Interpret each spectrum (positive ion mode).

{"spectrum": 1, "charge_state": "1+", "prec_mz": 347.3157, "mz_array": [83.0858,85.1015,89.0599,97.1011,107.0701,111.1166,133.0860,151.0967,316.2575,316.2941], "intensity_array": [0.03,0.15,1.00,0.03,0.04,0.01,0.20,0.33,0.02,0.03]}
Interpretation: Likely 2-[2-(2-tetradecoxyethoxy)ethoxy]ethanol, CCCCCCCCCCCCCCOCCOCCOCCO or a close isomer (C20H42O4, [M+H]+). Class: Organooxygen compounds. Estimated probability 0.72. Eluted at 11.2 min.
Annotated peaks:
85.1015: C6H13+
151.0967: C6H15O4+
Structure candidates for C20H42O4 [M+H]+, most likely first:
0.72 2-[2-(2-tetradecoxyethoxy)ethoxy]ethanol, CCCCCCCCCCCCCCOCCOCCOCCO
0.28 something else

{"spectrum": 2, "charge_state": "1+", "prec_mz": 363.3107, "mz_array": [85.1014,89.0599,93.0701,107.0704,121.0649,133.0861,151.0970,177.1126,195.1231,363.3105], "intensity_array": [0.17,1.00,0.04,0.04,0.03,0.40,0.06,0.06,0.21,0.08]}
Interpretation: Tentatively 3,6,9,12-Tetraoxatetracosan-1-ol, CCCCCCCCCCCCOCCOCCOCCOCCO or a related isomer (C20H42O5, [M+H]+). Class: Organooxygen compounds. Estimated probability 0.58. Eluted at 10.8 min.
Annotated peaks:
85.1014: C6H13+
107.0704: C4H11O3+
151.0970: C6H15O4+
195.1231: C8H19O5+
363.3105: C20H43O5+ (precursor)
Structure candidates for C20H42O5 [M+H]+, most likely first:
0.30 3,6,9,12-Tetraoxatetracosan-1-ol, CCCCCCCCCCCCOCCOCCOCCOCCO
0.03 2-[2-[2-[2-(3-methylundecoxy)ethoxy]ethoxy]ethoxy]ethanol, CCCCCCCCC(C)CCOCCOCCOCCOCCO
0.67 something else

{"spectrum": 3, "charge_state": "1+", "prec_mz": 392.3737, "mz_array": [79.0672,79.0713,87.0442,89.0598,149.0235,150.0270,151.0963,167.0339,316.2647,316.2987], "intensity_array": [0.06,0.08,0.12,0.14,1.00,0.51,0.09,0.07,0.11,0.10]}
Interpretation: Ion formula C22H50NO4+; adduct and structure open. This scan alone may not settle the call. Eluted at 11.2 min.

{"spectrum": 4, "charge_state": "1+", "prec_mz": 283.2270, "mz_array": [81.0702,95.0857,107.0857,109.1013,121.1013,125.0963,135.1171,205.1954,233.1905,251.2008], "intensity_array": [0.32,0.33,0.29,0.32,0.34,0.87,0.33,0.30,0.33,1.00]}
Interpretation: Tentatively the lipid FA 16:2;O methyl ester (C17H30O3, [M+H]+). Estimated probability 0.83. Eluted at 10.7 min.
Annotated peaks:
81.0702: C6H9+
95.0857: C7H11+
107.0857: C8H11+
109.1013: C8H13+
121.1013: C9H13+
125.0963: C8H13O+
135.1171: C10H15+
205.1954: C15H25+ (loss of C2H6O3)
233.1905: C16H25O+ (loss of CH6O2)
251.2008: C16H27O2+ (loss of CH4O)

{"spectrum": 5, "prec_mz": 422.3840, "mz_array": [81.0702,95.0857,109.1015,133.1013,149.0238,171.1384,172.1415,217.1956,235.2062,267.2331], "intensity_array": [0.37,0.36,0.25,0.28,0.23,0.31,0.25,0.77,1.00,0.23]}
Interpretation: Likely formula C23H48O5 ([M+NH4]+, ion C23H52NO5+). This scan alone may not settle the call. Estimated probability 0.79. Eluted at 11.0 min.
Annotated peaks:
81.0702: C6H9+
95.0857: C7H11+
109.1015: C8H13+
133.1013: C10H13+
171.1384: C10H19O2+
217.1956: C16H25+
Structure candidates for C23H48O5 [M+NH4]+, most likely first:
0.38 2-[2-[2-(2-pentadecoxyethoxy)ethoxy]ethoxy]ethanol, CCCCCCCCCCCCCCCOCCOCCOCCOCCO
0.04 CC(C)CCCC(C)CCCC(C)CCOCCOCCOCCOCCO
0.58 something else

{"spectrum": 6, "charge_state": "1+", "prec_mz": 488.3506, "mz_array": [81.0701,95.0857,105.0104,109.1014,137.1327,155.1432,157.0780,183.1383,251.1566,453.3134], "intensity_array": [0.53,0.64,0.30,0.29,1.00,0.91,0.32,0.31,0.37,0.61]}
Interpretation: Losses from the precursor: H2O + NH3 to 453.3134. By mass alone: 155.1432 C10H19O+, 137.1327 C10H17+, 109.1014 C8H13+, 95.0857 C7H11+, 81.0701 C6H9+. Tentative formulas, best first: C27H51ClNO4+ 0.44. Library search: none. Eluted at 10.7 min.

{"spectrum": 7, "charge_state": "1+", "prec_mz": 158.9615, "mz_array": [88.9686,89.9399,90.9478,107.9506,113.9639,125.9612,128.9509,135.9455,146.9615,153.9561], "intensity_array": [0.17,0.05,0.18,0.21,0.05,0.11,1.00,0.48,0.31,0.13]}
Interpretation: Likely inorganic or metal-containing ion. Estimated probability 0.80. Eluted at 13.8 min.

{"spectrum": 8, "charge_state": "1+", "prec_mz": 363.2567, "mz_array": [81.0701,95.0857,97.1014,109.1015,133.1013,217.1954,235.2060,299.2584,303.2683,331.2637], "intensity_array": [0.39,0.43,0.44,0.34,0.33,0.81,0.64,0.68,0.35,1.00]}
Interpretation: By mass alone: 133.1013 C10H13+, 109.1015 C8H13+, 97.1014 C7H13+, 95.0857 C7H11+, 81.0701 C6H9+. No formula scored well. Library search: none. Eluted at 11.2 min.

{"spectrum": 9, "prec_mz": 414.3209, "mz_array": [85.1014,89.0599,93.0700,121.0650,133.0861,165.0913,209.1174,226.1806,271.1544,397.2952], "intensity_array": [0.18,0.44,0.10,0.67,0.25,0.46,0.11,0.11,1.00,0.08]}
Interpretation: Likely formula C23H40O5 ([M+NH4]+, ion C23H44NO5+). Estimated probability 0.98. Eluted at 10.6 min.
Annotated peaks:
85.1014: C6H13+
93.0700: C7H9+
121.0650: C8H9O+
165.0913: C10H13O2+
209.1174: C12H17O3+
226.1806: C13H24NO2+
271.1544: C14H23O5+
397.2952: C23H41O5+ (loss of NH3)
Structure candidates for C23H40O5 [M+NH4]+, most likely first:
0.30 CCCCCCC(C)(C)c1ccc(OCCOCCOCCOCCO)cc1
0.70 something else

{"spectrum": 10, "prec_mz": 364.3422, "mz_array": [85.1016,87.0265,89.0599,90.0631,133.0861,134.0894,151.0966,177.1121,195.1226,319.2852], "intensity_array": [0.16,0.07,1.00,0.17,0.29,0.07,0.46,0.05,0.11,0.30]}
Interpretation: Tentatively 2-[2-(2-tetradecoxyethoxy)ethoxy]ethanol, CCCCCCCCCCCCCCOCCOCCOCCO or a related isomer (C20H42O4, [M+NH4]+). Class: Organooxygen compounds. Estimated probability 0.51. Eluted at 10.8 min.
Annotated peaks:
85.1016: C6H13+
151.0966: C6H15O4+
319.2852: C18H39O4+ (loss of C2H7N)
Structure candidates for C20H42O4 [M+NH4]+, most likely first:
0.51 2-[2-(2-tetradecoxyethoxy)ethoxy]ethanol, CCCCCCCCCCCCCCOCCOCCOCCO
0.49 something else

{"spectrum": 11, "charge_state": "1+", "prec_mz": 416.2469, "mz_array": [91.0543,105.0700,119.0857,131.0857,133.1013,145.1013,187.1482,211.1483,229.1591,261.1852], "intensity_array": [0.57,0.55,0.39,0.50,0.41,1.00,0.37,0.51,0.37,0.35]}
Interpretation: Likely formula C21H34O5S ([M+NH4]+, ion C21H38NO5S+). Estimated probability 0.75. Eluted at 10.6 min.
Annotated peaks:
91.0543: C7H7+
105.0700: C8H9+
119.0857: C9H11+
131.0857: C10H11+
133.1013: C10H13+
145.1013: C11H13+
187.1482: C14H19+
211.1483: C16H19+
261.1852: C17H25O2+

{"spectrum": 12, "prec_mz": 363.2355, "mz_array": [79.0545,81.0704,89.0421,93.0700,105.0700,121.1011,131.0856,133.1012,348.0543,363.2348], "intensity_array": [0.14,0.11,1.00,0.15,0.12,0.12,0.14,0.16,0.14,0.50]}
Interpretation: Tentative formulas, best first: C22H35O2S+ 0.86. If C22H35O2S+: main product ions: 133.1012 C10H13+, 131.0856 C10H11+, 121.1011 C9H13+, 105.0700 C8H9+, 93.0700 C7H9+, 89.0421 C4H9S+, 81.0704 C6H9+, 79.0545 C6H7+. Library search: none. Eluted at 11.0 min.

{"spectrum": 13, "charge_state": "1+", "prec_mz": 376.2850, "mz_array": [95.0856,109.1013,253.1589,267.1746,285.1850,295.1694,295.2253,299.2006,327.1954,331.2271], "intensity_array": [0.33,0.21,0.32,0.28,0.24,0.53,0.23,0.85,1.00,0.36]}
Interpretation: Ion formula C23H38NO3+; adduct and structure open. This scan alone may not settle the call. Estimated probability 0.97. Eluted at 10.6 min.
Annotated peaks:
95.0856: C7H11+
109.1013: C8H13+
299.2006: C20H27O2+ (loss of C3H11NO)
331.2271: C21H31O3+ (loss of C2H7N)

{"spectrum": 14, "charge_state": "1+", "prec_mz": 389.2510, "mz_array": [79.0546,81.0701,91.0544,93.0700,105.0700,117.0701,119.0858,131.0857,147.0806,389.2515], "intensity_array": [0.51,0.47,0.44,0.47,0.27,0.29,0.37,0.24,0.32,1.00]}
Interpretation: By mass alone: 131.0857 C10H11+, 119.0858 C9H11+, 117.0701 C9H9+, 105.0700 C8H9+, 93.0700 C7H9+, 91.0544 C7H7+, 81.0701 C6H9+, 79.0546 C6H7+. Tentative formulas, best first: C24H37O2S+ 0.14. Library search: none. Eluted at 11.1 min.

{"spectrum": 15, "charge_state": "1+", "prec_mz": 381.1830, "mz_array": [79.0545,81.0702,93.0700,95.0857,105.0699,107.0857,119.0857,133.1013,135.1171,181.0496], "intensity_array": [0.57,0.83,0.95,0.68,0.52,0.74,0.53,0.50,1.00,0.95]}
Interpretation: By mass alone: 135.1171 C10H15+, 133.1013 C10H13+, 119.0857 C9H11+, 107.0857 C8H11+, 105.0699 C8H9+, 95.0857 C7H11+, 93.0700 C7H9+, 81.0702 C6H9+, 79.0545 C6H7+. Tentative formulas, best first: C20H30O5P+ 0.29. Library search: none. Eluted at 10.7 min.

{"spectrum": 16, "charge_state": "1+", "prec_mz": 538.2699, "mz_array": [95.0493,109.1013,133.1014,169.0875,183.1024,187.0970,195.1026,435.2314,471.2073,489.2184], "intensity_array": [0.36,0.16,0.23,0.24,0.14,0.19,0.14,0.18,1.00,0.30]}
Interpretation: By mass alone: 133.1014 C10H13+, 109.1013 C8H13+, 95.0493 C6H7O+. No formula scored well. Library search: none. Eluted at 10.9 min.

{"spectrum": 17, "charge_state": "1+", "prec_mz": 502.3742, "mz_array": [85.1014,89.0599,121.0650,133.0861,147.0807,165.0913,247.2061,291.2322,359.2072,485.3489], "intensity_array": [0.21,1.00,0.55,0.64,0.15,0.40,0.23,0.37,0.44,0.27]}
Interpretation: Tentatively CCCCCCCCCc1ccc(OCCOCCOCCOCCOCCOCCO)cc1 or a related isomer (C27H48O7, [M+NH4]+). Class: Benzene and substituted derivatives. Estimated probability 0.51. Eluted at 10.6 min.
Annotated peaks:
85.1014: C6H13+
121.0650: C8H9O+
147.0807: C10H11O+
165.0913: C10H13O2+
247.2061: C17H27O+
359.2072: C18H31O7+
485.3489: C27H49O7+ (loss of NH3)
Structure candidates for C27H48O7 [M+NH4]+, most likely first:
0.21 CCCCCCC(C)(C)c1ccc(OCCOCCOCCOCCOCCOCCO)cc1
0.14 CCCCCCCCCc1ccc(OCCOCCOCCOCCOCCOCCO)cc1
0.65 something else

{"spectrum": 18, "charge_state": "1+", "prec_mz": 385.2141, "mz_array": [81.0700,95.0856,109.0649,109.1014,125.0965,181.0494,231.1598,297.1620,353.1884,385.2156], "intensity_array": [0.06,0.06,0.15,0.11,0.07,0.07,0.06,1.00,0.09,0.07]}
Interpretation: By mass alone: 125.0965 C8H13O+, 109.1014 C8H13+, 109.0649 C7H9O+, 95.0856 C7H11+, 81.0700 C6H9+. Tentative formulas, best first: C20H34O5P+ 0.23. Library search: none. Eluted at 10.9 min.

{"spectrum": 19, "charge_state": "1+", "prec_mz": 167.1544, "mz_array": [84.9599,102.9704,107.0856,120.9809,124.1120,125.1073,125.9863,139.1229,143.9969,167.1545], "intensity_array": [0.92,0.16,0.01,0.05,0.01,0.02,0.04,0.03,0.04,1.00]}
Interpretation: Ion formula probably C10H19N2+. This spectrum alone may not be enough to confirm it. Some main peaks are unassigned, so the spectrum may be mixed. Eluted at 13.3 min.

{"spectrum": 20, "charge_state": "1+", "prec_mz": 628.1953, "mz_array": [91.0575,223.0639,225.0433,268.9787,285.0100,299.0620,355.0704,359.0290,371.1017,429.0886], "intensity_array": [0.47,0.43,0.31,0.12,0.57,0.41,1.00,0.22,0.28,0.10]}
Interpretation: Likely siloxane background ion. Estimated probability 0.95. Eluted at 11.3 min.

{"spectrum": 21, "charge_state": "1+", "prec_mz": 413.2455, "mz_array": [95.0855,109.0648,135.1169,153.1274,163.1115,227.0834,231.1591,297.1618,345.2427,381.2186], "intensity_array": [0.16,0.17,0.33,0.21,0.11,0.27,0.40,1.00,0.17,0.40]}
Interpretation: Losses from the precursor: CH4O to 381.2186. Tentative formulas, best first: C22H38O5P+ 0.50. Top candidate: [M+H]+ of C22H37O5P. If C22H38O5P+: peaks explained: 381.2186 C21H34O4P+, 297.1618 C16H26O3P+, 227.0834 C11H16O3P+, 163.1115 C11H15O+, 153.1274 C10H17O+, 135.1169 C10H15+, 109.0648 C7H9O+, 95.0855 C7H11+. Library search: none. Eluted at 11.1 min.

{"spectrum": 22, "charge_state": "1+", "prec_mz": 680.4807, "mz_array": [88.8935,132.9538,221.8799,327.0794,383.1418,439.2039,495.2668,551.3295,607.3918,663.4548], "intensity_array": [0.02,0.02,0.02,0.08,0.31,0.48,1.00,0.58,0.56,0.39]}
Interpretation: Likely Tris(2,4-di-tert-butylphenyl)phosphate, CC(C)(C)c1ccc(OP(=O)(Oc2ccc(C(C)(C)C)cc2C(C)(C)C)Oc2ccc(C(C)(C)C)cc2C(C)(C)C)c(C(C)(C)C)c1 (C42H63O4P, [M+NH4]+). Class: Organic phosphoric acids and derivatives. Estimated probability 0.84. Eluted at 12.3 min.
Annotated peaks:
327.0794: C18H16O4P+
383.1418: C22H24O4P+
439.2039: C26H32O4P+
495.2668: C30H40O4P+
551.3295: C34H48O4P+
607.3918: C38H56O4P+ (loss of C4H11N)
663.4548: C42H64O4P+ (loss of NH3)
Structure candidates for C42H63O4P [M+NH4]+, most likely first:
0.84 Tris(2,4-di-tert-butylphenyl)phosphate, CC(C)(C)c1ccc(OP(=O)(Oc2ccc(C(C)(C)C)cc2C(C)(C)C)Oc2ccc(C(C)(C)C)cc2C(C)(C)C)c(C(C)(C)C)c1
0.16 something else

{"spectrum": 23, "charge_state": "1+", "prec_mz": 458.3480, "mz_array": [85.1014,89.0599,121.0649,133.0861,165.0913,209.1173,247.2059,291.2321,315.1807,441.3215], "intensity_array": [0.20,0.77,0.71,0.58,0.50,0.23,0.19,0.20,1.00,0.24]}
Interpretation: Tentatively CCCCCCCCCc1ccc(OCCOCCOCCOCCOCCO)cc1 or a related isomer (C25H44O6, [M+NH4]+). Class: Benzene and substituted derivatives. Estimated probability 0.51. Eluted at 10.6 min.
Annotated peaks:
85.1014: C6H13+
121.0649: C8H9O+
165.0913: C10H13O2+
209.1173: C12H17O3+
247.2059: C17H27O+
315.1807: C16H27O6+
441.3215: C25H45O6+ (loss of NH3)
Structure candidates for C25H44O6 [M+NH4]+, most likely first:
0.28 CCCCCCC(C)(C)c1ccc(OCCOCCOCCOCCOCCO)cc1
0.14 CCCCCCCCCc1ccc(OCCOCCOCCOCCOCCO)cc1
0.58 something else

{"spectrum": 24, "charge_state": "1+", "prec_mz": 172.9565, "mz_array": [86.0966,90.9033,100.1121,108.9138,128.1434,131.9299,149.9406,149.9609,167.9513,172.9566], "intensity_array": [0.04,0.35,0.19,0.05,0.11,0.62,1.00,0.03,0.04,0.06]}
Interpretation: Likely inorganic or metal-containing ion. Estimated probability 0.80. Eluted at 13.1 min.

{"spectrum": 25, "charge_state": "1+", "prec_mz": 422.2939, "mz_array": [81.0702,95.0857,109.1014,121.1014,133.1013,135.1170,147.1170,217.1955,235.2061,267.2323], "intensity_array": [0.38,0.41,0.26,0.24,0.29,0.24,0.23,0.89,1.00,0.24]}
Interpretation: Likely formula C21H40O5S ([M+NH4]+, ion C21H44NO5S+). Estimated probability 0.85. Eluted at 10.9 min.
Annotated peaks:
81.0702: C6H9+
95.0857: C7H11+
109.1014: C8H13+
121.1014: C9H13+
133.1013: C10H13+
135.1170: C10H15+
147.1170: C11H15+
217.1955: C16H25+
267.2323: C17H31O2+

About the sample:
Source given for the study: Ocean Environmental Samples
Mass spectrometer: Q Exactive
Method: Q Exactive
Setting: ocean, CCE P2107 cruise
Dataset: 220420 CCEP2107JA EnvMetabOrbi
